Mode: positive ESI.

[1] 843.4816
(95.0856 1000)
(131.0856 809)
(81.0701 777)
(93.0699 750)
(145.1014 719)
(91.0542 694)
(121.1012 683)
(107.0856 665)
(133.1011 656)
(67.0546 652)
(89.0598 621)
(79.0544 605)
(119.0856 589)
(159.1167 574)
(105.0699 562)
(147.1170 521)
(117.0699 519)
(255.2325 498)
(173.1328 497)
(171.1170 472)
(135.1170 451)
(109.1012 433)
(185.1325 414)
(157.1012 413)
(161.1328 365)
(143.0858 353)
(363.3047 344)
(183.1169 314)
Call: Low-mass fragments fit 173.1328 C13H17+, 171.1170 C13H15+, 161.1328 C12H17+, 159.1167 C12H15+, 157.1012 C12H13+, 147.1170 C11H15+, 145.1014 C11H13+, 143.0858 C11H11+, 135.1170 C10H15+, 121.1012 C9H13+, 119.0856 C9H11+, 117.0699 C9H9+, 109.1012 C8H13+, 107.0856 C8H11+, 105.0699 C8H9+, 95.0856 C7H11+, 93.0699 C7H9+, 91.0542 C7H7+, 89.0598 C4H9O2+, 81.0701 C6H9+, 79.0544 C6H7+, 67.0546 C5H7+. Often a marker: 91.0542 (benzyl or tropylium), 89.0598 (polyethylene glycol unit); isomers are possible. No confident formula. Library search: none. Observed at 7.4 min.

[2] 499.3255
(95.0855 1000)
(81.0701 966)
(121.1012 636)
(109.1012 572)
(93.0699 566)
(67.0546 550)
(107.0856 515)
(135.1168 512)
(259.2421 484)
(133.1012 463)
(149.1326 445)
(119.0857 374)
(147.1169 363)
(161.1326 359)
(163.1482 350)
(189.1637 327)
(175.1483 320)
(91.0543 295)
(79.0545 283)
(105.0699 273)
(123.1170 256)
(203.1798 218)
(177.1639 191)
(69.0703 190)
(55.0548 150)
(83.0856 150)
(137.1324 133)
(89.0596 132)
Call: Best ion formula, uncertain: C27H47O8+. Observed at 7.4 min.
Peak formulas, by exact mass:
259.2421 C19H31+
203.1798 C15H23+
189.1637 C14H21+
177.1639 C13H21+
175.1483 C13H19+
163.1482 C12H19+
161.1326 C12H17+
149.1326 C11H17+
147.1169 C11H15+
137.1324 C10H17+
135.1168 C10H15+
123.1170 C9H15+
121.1012 C9H13+
119.0857 C9H11+
109.1012 C8H13+
107.0856 C8H11+
105.0699 C8H9+
95.0855 C7H11+
93.0699 C7H9+
91.0543 C7H7+
83.0856 C6H11+
81.0701 C6H9+
79.0545 C6H7+
69.0703 C5H9+
67.0546 C5H7+
55.0548 C4H7+

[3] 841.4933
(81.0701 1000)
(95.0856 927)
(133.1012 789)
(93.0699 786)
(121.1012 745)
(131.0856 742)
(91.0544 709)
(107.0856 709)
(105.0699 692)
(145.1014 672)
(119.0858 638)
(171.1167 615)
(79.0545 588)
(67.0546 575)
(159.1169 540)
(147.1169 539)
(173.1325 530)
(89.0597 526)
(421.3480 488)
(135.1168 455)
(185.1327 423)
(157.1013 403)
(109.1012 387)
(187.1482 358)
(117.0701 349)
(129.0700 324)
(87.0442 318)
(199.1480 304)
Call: Low-mass fragments fit 173.1325 C13H17+, 171.1167 C13H15+, 159.1169 C12H15+, 157.1013 C12H13+, 147.1169 C11H15+, 145.1014 C11H13+, 135.1168 C10H15+, 129.0700 C10H9+, 121.1012 C9H13+, 119.0858 C9H11+, 117.0701 C9H9+, 109.1012 C8H13+, 107.0856 C8H11+, 105.0699 C8H9+, 95.0856 C7H11+, 93.0699 C7H9+, 91.0544 C7H7+, 89.0597 C4H9O2+, 87.0442 C4H7O2+, 81.0701 C6H9+, 79.0545 C6H7+, 67.0546 C5H7+. Often a marker: 91.0544 (benzyl or tropylium), 89.0597 (polyethylene glycol unit); isomers are possible. No confident formula. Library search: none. Observed at 7.4 min.

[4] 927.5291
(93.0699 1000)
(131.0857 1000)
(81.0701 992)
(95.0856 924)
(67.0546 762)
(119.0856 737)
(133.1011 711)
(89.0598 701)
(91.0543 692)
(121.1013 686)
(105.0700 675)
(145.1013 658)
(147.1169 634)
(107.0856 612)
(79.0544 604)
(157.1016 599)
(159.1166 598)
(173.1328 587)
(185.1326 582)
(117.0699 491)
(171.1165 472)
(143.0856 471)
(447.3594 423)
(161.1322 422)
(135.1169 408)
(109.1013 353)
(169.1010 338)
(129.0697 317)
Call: Low-mass fragments fit 173.1328 C13H17+, 171.1165 C13H15+, 169.1010 C13H13+, 161.1322 C12H17+, 159.1166 C12H15+, 157.1016 C12H13+, 147.1169 C11H15+, 145.1013 C11H13+, 143.0856 C11H11+, 135.1169 C10H15+, 129.0697 C10H9+, 121.1013 C9H13+, 119.0856 C9H11+, 117.0699 C9H9+, 109.1013 C8H13+, 107.0856 C8H11+, 105.0700 C8H9+, 95.0856 C7H11+, 93.0699 C7H9+, 91.0543 C7H7+, 89.0598 C4H9O2+, 81.0701 C6H9+, 79.0544 C6H7+, 67.0546 C5H7+. Often a marker: 91.0543 (benzyl or tropylium), 89.0598 (polyethylene glycol unit); isomers are possible. No confident formula. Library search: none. Observed at 7.5 min.

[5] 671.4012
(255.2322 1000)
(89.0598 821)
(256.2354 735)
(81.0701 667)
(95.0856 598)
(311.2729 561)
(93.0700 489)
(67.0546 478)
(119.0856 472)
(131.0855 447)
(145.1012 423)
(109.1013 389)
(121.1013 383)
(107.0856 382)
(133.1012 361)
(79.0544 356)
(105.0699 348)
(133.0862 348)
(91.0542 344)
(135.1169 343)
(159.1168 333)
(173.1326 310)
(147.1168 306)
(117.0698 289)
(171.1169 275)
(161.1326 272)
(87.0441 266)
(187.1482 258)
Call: Low-mass fragments fit 173.1326 C13H17+, 171.1169 C13H15+, 161.1326 C12H17+, 159.1168 C12H15+, 147.1168 C11H15+, 145.1012 C11H13+, 135.1169 C10H15+, 121.1013 C9H13+, 119.0856 C9H11+, 117.0698 C9H9+, 109.1013 C8H13+, 107.0856 C8H11+, 105.0699 C8H9+, 95.0856 C7H11+, 93.0700 C7H9+, 91.0542 C7H7+, 89.0598 C4H9O2+, 87.0441 C4H7O2+, 81.0701 C6H9+, 79.0544 C6H7+, 67.0546 C5H7+. Often a marker: 91.0542 (benzyl or tropylium), 89.0598 (polyethylene glycol unit); isomers are possible. No confident formula. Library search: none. Observed at 7.5 min.

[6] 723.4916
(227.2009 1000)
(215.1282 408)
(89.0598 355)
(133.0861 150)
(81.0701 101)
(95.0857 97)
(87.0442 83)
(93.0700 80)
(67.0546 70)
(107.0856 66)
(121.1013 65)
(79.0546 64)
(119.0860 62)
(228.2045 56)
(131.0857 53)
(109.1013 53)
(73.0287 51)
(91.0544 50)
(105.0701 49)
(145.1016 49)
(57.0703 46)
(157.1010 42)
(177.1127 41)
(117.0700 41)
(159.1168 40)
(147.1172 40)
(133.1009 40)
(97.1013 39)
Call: Low-mass fragments fit 121.1013 C9H13+, 119.0860 C9H11+, 109.1013 C8H13+, 107.0856 C8H11+, 95.0857 C7H11+, 93.0700 C7H9+, 91.0544 C7H7+, 89.0598 C4H9O2+, 87.0442 C4H7O2+, 81.0701 C6H9+, 79.0546 C6H7+, 73.0287 C3H5O2+, 67.0546 C5H7+. Often a marker: 89.0598 (polyethylene glycol unit); isomers are possible. Formula candidates: C36H72N2O10P+, score 0.14. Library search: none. Observed at 7.6 min.

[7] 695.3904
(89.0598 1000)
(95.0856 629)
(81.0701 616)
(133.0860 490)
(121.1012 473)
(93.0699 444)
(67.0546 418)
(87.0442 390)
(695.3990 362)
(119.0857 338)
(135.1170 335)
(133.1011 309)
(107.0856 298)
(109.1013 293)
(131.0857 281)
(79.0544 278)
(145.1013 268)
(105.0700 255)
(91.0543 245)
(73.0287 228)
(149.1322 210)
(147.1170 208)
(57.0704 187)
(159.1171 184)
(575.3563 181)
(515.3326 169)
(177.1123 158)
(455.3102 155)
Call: Low-mass fragments fit 159.1171 C12H15+, 149.1322 C11H17+, 147.1170 C11H15+, 145.1013 C11H13+, 135.1170 C10H15+, 121.1012 C9H13+, 119.0857 C9H11+, 109.1013 C8H13+, 107.0856 C8H11+, 105.0700 C8H9+, 95.0856 C7H11+, 93.0699 C7H9+, 91.0543 C7H7+, 89.0598 C4H9O2+, 87.0442 C4H7O2+, 81.0701 C6H9+, 79.0544 C6H7+, 73.0287 C3H5O2+, 67.0546 C5H7+, 57.0704 C4H9+. Often a marker: 91.0543 (benzyl or tropylium), 89.0598 (polyethylene glycol unit); isomers are possible. Formula candidates: C37H60O10P+, score 0.32. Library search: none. Observed at 7.7 min.

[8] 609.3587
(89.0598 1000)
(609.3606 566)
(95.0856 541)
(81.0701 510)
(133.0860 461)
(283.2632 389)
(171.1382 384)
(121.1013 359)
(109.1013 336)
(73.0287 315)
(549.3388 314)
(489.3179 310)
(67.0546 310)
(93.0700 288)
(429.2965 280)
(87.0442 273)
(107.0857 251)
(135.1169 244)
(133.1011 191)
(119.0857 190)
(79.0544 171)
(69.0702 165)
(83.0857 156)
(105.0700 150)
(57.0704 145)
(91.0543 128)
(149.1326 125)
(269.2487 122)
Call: Precursor loses C2H4O2 to 549.3388, C6H12O6 to 429.2965. Low-mass fragments fit 171.1382 C10H19O2+, 149.1326 C11H17+, 135.1169 C10H15+, 121.1013 C9H13+, 119.0857 C9H11+, 109.1013 C8H13+, 107.0857 C8H11+, 105.0700 C8H9+, 95.0856 C7H11+, 93.0700 C7H9+, 91.0543 C7H7+, 89.0598 C4H9O2+, 87.0442 C4H7O2+, 83.0857 C6H11+, 81.0701 C6H9+, 79.0544 C6H7+, 73.0287 C3H5O2+, 69.0702 C5H9+, 67.0546 C5H7+, 57.0704 C4H9+. Often a marker: 89.0598 (polyethylene glycol unit); isomers are possible. Formula candidates: C28H53N2O12+, score 0.23. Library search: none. Observed at 7.8 min.

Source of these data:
Organism or sample type: Homo sapiens
Instrument: Q Exactive
Preparation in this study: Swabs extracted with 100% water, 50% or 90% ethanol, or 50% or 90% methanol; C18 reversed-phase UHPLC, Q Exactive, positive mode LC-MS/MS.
Swab type: S1
Extract: 90% methanol
Method: C18 RP-UHPLC Q Exactive positive
Material: feces
Data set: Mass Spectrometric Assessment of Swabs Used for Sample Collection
